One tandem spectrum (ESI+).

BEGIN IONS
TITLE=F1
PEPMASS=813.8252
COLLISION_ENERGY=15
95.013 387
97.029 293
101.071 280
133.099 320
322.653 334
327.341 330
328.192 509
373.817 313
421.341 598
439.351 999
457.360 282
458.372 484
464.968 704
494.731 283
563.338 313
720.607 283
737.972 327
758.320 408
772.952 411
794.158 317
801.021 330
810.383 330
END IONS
Small ions: 101.071 C4H9N2O+, 97.029 C5H5O2+, 95.013 C5H3O2+. No formula scored well. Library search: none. The spectrum may be mixed. Retention 6.4 min.

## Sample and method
Acquired on: Waters SYNAPT G2-S
